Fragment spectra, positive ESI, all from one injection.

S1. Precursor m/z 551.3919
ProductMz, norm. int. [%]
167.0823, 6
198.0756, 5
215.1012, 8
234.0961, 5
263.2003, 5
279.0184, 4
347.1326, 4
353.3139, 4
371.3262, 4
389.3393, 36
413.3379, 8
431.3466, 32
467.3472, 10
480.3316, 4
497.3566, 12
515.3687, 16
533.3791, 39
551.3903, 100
Precursor loses H2O to 533.3791, 2 H2O to 515.3687, 3 H2O to 497.3566, C6H12O6 to 371.3262. Tentative formulas, best first: C27H55N2O9+ 0.46. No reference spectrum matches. tR 294 s.

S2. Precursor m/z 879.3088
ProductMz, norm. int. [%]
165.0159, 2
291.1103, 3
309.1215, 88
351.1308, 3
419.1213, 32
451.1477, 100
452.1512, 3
Tentative composition C44H48N4NaO14+. (p = 0.50). tR 350 s.

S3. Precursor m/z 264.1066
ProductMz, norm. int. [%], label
58.9934, 10, 
65.0369, 15, 
69.0571, 12, 
70.9940, 29, C3H3S+
73.0101, 12, C3H5S+
85.0093, 17, C4H5S+
86.0166, 15, 
92.0580, 10, 
99.0259, 25, C5H7S+
129.0702, 12, C10H9+
131.0683, 11, 
167.0720, 17, C12H9N+•
175.0406, 10, 
182.0959, 41, C13H12N+ loss of CH6O2S
200.0541, 21, 
214.0684, 100, C13H12NS+ loss of CH6O2
215.0753, 57, C13H13NS+•
237.0547, 17, 
Tentative composition C14H18NO2S+. (p = 0.62). tR 233 s.

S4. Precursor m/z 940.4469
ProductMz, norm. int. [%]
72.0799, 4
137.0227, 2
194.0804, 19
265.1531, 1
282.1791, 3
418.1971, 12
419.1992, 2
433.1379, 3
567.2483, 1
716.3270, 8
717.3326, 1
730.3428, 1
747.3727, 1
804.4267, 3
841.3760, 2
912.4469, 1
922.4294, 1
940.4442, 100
Low-mass fragments fit 72.0799 C4H10N+. Formula: undetermined. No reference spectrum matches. tR 281 s.

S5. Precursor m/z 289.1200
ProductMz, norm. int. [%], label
130.0652, 28, C9H8N+ indolylmethyl (quinolinium)
144.0820, 3, 
146.0597, 3, 
159.0908, 50, C10H11N2+ tryptophan immonium
169.0754, 4, C11H9N2+
170.0594, 7, C11H8NO+
184.0863, 2, 
185.0712, 20, C11H9N2O+
187.0859, 39, C11H11N2O+
188.0704, 43, C11H10NO2+ from *C(Cc1c[nH]c2ccccc12)C(=O)O
201.1031, 5, 
205.0974, 24, C11H13N2O2+ from *NC(Cc1c[nH]c2ccccc12)C(=O)O
243.1130, 100, C14H15N2O2+ loss of CH2O2
271.1082, 10, C15H15N2O3+ loss of H2O
289.1187, 14, C15H17N2O4+ precursor
[M+H]+ of C15H16N2O4, probably 3-(1H-indol-3-yl)-2-(3-oxobutanoylamino)propanoic acid, CC(=O)CC(=O)NC(Cc1c[nH]c2ccccc12)C(=O)O. Likely class: Carboxylic acids and derivatives. (p = 0.75). tR 222 s.
Candidates for C15H16N2O4 [M+H]+, with the chance of each: 75% 3-(1H-indol-3-yl)-2-(3-oxobutanoylamino)propanoic acid, CC(=O)CC(=O)NC(Cc1c[nH]c2ccccc12)C(=O)O; 25% none of these

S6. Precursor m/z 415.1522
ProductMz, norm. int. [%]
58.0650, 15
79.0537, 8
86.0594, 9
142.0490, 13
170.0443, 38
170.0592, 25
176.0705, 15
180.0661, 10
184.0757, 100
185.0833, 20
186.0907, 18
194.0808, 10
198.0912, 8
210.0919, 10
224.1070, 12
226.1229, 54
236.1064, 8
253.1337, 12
Low-mass fragments fit 142.0490 C6H8NO3+, 86.0594 C4H8NO+, 79.0537 C6H7+, 58.0650 C3H8N+. Tentative formulas, best first: C21H23N2O7+ 0.31. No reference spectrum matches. tR 323 s.

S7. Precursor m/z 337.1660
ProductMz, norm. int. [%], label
59.0483, 32, C3H7O+
83.0493, 24, C5H7O+
91.0550, 26, C7H7+
121.0648, 25, C8H9O+
135.0795, 31, C9H11O+
139.0382, 98, C7H7O3+
171.0815, 23, 
191.0707, 34, C11H11O3+
196.1110, 38, 
199.0740, 34, 
203.1078, 38, 
205.0862, 33, C12H13O3+
215.1058, 28, C14H15O2+
231.1015, 97, C14H15O3+
233.1173, 30, C14H17O3+
261.1114, 26, C15H17O4+ loss of C3H8O2
273.1487, 23, C17H21O3+ loss of CH2O2 + H2O
337.1646, 100, C18H25O6+ precursor
Tentative composition C18H25O6+. (p = 0.57). tR 269 s.

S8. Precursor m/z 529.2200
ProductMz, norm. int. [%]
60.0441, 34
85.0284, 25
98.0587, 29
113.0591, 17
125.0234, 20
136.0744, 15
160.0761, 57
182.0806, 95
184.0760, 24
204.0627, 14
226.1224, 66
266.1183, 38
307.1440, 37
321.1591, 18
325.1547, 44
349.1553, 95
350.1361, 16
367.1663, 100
Precursor loses C6H12O6 to 349.1553. Low-mass fragments fit 125.0234 C6H5O3+, 85.0284 C4H5O2+, 60.0441 C2H6NO+. Formula: undetermined. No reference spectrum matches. tR 345 s.

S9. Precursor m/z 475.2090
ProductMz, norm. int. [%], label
182.0800, 10, C9H12NO3+
186.2204, 6, 
308.0953, 2, 
323.1381, 3, 
337.1523, 3, 
340.1658, 2, 
365.1413, 4, 
383.1603, 100, C21H23N2O5+ loss of C3H8O3
439.1843, 12, C24H27N2O6+ loss of 2 H2O
457.1960, 47, C24H29N2O7+ loss of H2O
457.2826, 5, 
458.1191, 2, 
458.2018, 3, 
459.0447, 2, 
459.1041, 6, 
473.2215, 2, 
475.2073, 45, C24H31N2O8+ precursor
Tentative composition C24H31N2O8+. (p = 0.53). tR 290 s.

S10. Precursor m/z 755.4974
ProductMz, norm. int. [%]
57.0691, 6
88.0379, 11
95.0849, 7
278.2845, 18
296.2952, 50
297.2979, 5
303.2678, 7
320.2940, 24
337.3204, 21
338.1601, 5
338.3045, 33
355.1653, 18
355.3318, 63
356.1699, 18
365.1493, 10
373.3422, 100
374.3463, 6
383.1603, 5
Low-mass fragments fit 95.0849 C7H11+, 57.0691 C4H9+. Formula: undetermined. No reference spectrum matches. tR 332 s.

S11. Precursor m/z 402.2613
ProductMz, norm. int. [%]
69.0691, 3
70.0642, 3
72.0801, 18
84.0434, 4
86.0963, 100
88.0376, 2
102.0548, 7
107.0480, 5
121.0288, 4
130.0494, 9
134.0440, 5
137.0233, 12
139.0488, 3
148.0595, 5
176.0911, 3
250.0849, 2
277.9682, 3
Low-mass fragments fit 130.0494 C5H8NO3+, 102.0548 C4H8NO2+, 86.0963 C5H12N+, 72.0801 C4H10N+. Possible markers: 86.0963 (leucine or isoleucine immonium). Tentative formulas, best first: C19H36N3O6+ 0.17. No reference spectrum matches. tR 204 s.

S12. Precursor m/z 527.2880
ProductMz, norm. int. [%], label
72.0798, 35, C4H10N+
110.0710, 4, 
120.0805, 25, C8H10N+
182.0814, 4, C9H12NO3+
199.1442, 11, C10H19N2O2+
219.1499, 51, C13H19N2O+
247.1438, 100, C14H19N2O2+
248.1481, 2, 
251.1356, 4, 
281.1490, 54, C14H21N2O4+
282.0816, 3, 
291.0850, 3, 
301.1952, 4, C23H25+
325.1032, 2, 
346.2141, 6, 
383.1582, 3, 
483.2283, 2, 
527.2849, 7, C28H39N4O6+ precursor
Tentatively Bilaid B, CC(C)C(NC(=O)C(N)Cc1ccccc1)C(=O)NC(C(=O)NC(Cc1ccc(O)cc1)C(=O)O)C(C)C or a related isomer (C28H38N4O6, [M+H]+). Likely class: Carboxylic acids and derivatives. (p = 0.63). tR 251 s.
Candidates for C28H38N4O6 [M+H]+, with the chance of each: 63% Bilaid B, CC(C)C(NC(=O)C(N)Cc1ccccc1)C(=O)NC(C(=O)NC(Cc1ccc(O)cc1)C(=O)O)C(C)C; 37% none of these

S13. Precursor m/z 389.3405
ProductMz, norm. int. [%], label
44.0492, 9, C2H6N+
60.0440, 82, C2H6NO+
70.0284, 33, C3H4NO+
81.0695, 5, C6H9+
84.0432, 5, C4H6NO+
87.0546, 40, C3H7N2O+
88.0386, 100, C3H6NO2+
95.0851, 5, C7H11+
238.1788, 6, 
276.2677, 8, C19H34N+
294.2786, 44, C19H36NO+ loss of C2H9NO3
312.2888, 6, C19H38NO2+ loss of C2H7NO2
318.2793, 13, C21H36NO+ loss of H9NO3
335.3042, 9, C21H39N2O+ loss of 3 H2O
336.2898, 34, C21H38NO2+ loss of 2 H2O + NH3
354.3010, 22, C21H40NO3+ loss of H2O + NH3
371.3265, 57, C21H43N2O3+ loss of H2O
389.3365, 78, C21H45N2O4+ precursor
C21H45N2O4+; most likely C21H44N2O4 as [M+H]+. No structure assigned. (p = 0.83). tR 322 s.

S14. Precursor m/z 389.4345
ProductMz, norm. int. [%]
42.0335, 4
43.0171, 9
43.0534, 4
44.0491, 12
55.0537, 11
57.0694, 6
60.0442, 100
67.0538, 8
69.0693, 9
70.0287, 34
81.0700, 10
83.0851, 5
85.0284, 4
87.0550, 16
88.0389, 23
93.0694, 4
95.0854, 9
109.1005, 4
Low-mass fragments fit 95.0854 C7H11+, 88.0389 C3H6NO2+, 87.0550 C3H7N2O+, 81.0700 C6H9+, 70.0287 C3H4NO+, 69.0693 C5H9+, 67.0538 C5H7+, 60.0442 C2H6NO+, 57.0694 C4H9+, 55.0537 C4H7+, 44.0491 C2H6N+, 43.0171 C2H3O+. Formula: undetermined. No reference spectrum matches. tR 314 s.

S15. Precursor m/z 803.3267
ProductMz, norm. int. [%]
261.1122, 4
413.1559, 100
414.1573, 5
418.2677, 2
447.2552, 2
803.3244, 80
C42H52NaO14+; most likely C21H26O7 as [2M+Na]+. No structure assigned. Another ion of the same compound would help confirm this. (p = 0.85). tR 279 s.

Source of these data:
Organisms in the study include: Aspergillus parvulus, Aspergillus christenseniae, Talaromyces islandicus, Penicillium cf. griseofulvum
Mass spectrometer: 6545 Q-TOF LC/MS
Title: Production of fungal quinones - problems and prospects MS data
